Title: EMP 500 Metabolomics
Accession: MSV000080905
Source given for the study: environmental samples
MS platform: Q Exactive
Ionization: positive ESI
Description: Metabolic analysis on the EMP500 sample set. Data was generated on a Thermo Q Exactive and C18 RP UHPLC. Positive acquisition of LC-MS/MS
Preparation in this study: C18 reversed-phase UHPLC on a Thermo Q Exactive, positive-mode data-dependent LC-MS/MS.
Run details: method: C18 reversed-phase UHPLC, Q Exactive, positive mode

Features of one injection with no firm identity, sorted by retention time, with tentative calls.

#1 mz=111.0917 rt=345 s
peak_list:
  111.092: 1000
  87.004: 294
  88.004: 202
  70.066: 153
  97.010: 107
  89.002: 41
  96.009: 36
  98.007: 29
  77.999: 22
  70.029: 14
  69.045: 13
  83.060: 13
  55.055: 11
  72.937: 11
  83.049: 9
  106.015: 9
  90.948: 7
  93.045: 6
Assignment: Best ion formula, uncertain: C6H11N2+. The call may need more than this one scan.

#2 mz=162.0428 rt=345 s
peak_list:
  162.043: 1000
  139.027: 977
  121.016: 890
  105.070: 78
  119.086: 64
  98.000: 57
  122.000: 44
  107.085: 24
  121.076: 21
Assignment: Likely calcium adduct ion: CaC2H10N4O2+.

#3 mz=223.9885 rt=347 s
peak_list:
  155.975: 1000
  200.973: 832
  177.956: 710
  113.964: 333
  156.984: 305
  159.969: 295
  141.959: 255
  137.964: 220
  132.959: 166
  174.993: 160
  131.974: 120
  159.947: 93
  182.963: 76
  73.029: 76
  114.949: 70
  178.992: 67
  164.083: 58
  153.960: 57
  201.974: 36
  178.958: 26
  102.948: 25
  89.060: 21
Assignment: Reads as inorganic or metal-containing ion.

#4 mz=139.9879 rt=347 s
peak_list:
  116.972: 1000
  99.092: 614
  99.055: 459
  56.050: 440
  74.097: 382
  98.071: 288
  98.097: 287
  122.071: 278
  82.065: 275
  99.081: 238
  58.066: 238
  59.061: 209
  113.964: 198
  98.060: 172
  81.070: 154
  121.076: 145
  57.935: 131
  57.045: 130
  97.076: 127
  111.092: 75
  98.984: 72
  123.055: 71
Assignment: Unassigned.

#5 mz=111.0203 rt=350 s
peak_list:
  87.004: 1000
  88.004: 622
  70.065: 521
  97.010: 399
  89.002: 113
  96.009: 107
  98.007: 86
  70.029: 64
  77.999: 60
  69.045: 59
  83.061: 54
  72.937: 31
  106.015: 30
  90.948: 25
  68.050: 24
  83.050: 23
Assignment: Unknown.

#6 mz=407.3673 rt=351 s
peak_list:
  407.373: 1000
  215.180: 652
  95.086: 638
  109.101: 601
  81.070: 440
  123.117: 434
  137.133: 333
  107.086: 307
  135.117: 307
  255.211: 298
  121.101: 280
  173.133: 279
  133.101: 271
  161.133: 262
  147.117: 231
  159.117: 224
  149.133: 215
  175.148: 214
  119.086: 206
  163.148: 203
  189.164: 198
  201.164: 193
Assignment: Candidate ion formulas, none certain: C30H47+, score 0.89. If C30H47+: fragments: 255.211 C19H27+, 215.180 C16H23+, 201.164 C15H21+, 189.164 C14H21+, 175.148 C13H19+, 163.148 C12H19+, 161.133 C12H17+, 149.133 C11H17+, 137.133 C10H17+, 119.086 C9H11+, 109.101 C8H13+, 107.086 C8H11+, 95.086 C7H11+, 81.070 C6H9+.

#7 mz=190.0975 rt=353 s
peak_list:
  190.096: 1000  # precursor
  107.061: 424  # C6H7N2+ loss of C4H5NO
  125.071: 396  # C6H9N2O+ loss of C4H3N
  73.029: 175
  84.045: 169  # C4H6NO+
  148.087: 151  # C8H10N3+ loss of C2H2O
  121.966: 114
  66.034: 100  # C4H4N+
  118.086: 84
  135.116: 57
  172.086: 56  # C10H10N3+ loss of H2O
  119.085: 32  # C9H11+ loss of CHN3O
  121.101: 32
  149.070: 29  # C8H9N2O+ loss of C2H3N
  149.081: 28
  109.101: 24
  105.070: 24  # C8H9+ loss of C2H3N3O
  150.054: 23
  81.070: 21  # C6H9+
  173.082: 21
  147.117: 20
  108.055: 19  # C5H6N3+ loss of C5H6O
Assignment: Ion C10H12N3O+, likely [M+H]+ of C10H11N3O; structure open.
Possible structures for C10H11N3O [M+H]+ (probability): 12% Cc1cc(C)n2c(=O)cc(C)nc2n1 (in silico); 88% not listed

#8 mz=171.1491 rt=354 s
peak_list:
  130.061: 1000
  171.149: 966  # precursor
  100.112: 777  # C6H14N+ loss of C3H5NO
  89.071: 769  # C3H9N2O+ loss of C6H10
  72.045: 500  # C3H6NO+ loss of C6H13N
  83.086: 154  # C6H11+ loss of C3H8N2O
  55.055: 65  # C4H7+
  72.081: 62  # C4H10N+ loss of C5H9NO
  112.076: 60  # C6H10NO+ loss of C3H9N
  86.096: 48  # C5H12N+ loss of C4H7NO
  129.102: 28
  128.143: 23
  111.092: 23
  101.116: 23
  70.040: 21
Assignment: Ion C9H19N2O+, likely [M+H]+ of C9H18N2O; structure open.

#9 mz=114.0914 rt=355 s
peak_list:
  114.091: 1000  # precursor
  73.076: 254
  72.081: 156  # C4H10N+ loss of C2H2O
  59.061: 114
  96.081: 99  # C6H10N+ loss of H2O
  56.050: 83  # C3H6N+ loss of C3H6O
  79.055: 51  # C6H7+ loss of H2O + NH3
  74.060: 42  # C3H8NO+ loss of C3H4
  69.045: 36
  69.070: 34  # C5H9+ loss of CH3NO
  55.055: 30  # C4H7+ loss of C2H5NO
  70.066: 28  # C4H8N+ loss of C2H4O
  58.066: 26  # C3H8N+ loss of C3H4O
  68.050: 25  # C4H6N+ loss of C2H6O
  60.045: 23  # C2H6NO+ loss of C4H6
  74.097: 22
  83.061: 22
  67.030: 22
  97.065: 19  # C6H9O+ loss of NH3
  86.060: 12  # C4H8NO+ loss of C2H4
  72.045: 11  # C3H6NO+ loss of C3H6
  99.006: 9
Assignment: Ion C6H12NO+, likely [M+H]+ of C6H11NO; structure open.
Possible structures for C6H11NO [M+H]+ (probability): 25% Caprolactam, OC1=NCCCCC1; 7% 3-iminohexan-2-one, CCCC(=N)C(C)=O; 4% 4-iminohexan-2-one, CCC(=N)CC(C)=O; 64% not listed

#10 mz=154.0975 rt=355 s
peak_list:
  154.098: 1000  # precursor
  126.066: 943  # C5H8N3O+ loss of C2H4
  112.087: 190  # C5H10N3+ loss of C2H2O
  70.065: 102  # C4H8N+ loss of C3H4N2O
  136.087: 94  # C7H10N3+ loss of H2O
  59.061: 86  # C2H7N2+ loss of C5H5NO
  113.963: 79
  109.076: 78  # C6H9N2+ loss of CH3NO
  111.092: 75  # C6H11N2+ loss of HNCO
  109.101: 75
  113.108: 73
  113.071: 72  # C5H9N2O+ loss of C2H3N
  95.086: 69
  112.076: 61  # C6H10NO+ loss of CH2N2
  95.060: 38  # C5H7N2+ loss of C2H5NO
  112.050: 37
  89.002: 32
  112.112: 32
  96.044: 31
  93.070: 30
  96.081: 29
  114.092: 28
Assignment: Ion C7H12N3O+, likely [M+H]+ of C7H11N3O; structure open.
Possible structures for C7H11N3O [M+H]+ (probability): 23% N-Acetylhistamine, CC(=O)NCCc1c[nH]cn1; 77% not listed

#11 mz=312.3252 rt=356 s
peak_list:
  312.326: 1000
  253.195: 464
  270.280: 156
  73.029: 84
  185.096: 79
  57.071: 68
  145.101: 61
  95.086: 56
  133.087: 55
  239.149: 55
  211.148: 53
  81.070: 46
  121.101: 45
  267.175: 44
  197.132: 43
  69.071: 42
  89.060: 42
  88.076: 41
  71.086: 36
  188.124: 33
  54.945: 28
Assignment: Best ion formula, uncertain: C20H42NO+. This scan alone may not settle the call.

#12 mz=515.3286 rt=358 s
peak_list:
  403.204: 1000  # C23H32O4P+
  347.141: 616  # C19H24O4P+
  459.266: 476  # C27H40O4P+ loss of C4H8
  291.078: 396  # C15H16O4P+
  57.070: 153  # C4H9+
  515.326: 146  # precursor
  404.206: 113
  197.036: 105  # C9H10O3P+
  460.269: 74
  109.101: 50  # C8H13+
  81.070: 46  # C6H9+
  95.086: 44  # C7H11+
  135.117: 28
  321.184: 25
  93.070: 25
  121.102: 23
  348.146: 22
  339.195: 21
  147.117: 20
Assignment: Ion C31H48O4P+, likely [M+H]+ of C31H47O4P; structure open.

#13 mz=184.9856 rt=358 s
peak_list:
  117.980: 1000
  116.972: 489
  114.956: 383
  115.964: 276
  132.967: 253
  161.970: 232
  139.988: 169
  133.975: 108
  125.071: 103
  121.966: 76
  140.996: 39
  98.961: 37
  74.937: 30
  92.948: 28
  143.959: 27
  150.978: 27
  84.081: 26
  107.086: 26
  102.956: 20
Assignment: Reads as inorganic or metal-containing ion.

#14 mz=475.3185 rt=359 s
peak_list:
  321.183: 1000  # C20H26NaO2+
  339.193: 373  # C20H28NaO3+
  191.179: 319  # C14H23+
  135.117: 261
  95.086: 240  # C7H11+
  81.070: 236  # C6H9+
  475.320: 223  # precursor
  109.101: 188  # C8H13+
  287.237: 174  # C20H31O+
  147.117: 170
  123.117: 166
  161.132: 164  # C12H17+
  133.101: 94
  269.225: 87
  121.101: 75
  107.085: 71  # C8H11+
  149.133: 70  # C11H17+
  187.148: 68  # C14H19+
  69.070: 64  # C5H9+
  93.070: 64  # C7H9+
  159.117: 61
  307.109: 60
Assignment: Best ion formula, uncertain: C30H44NaO3+.
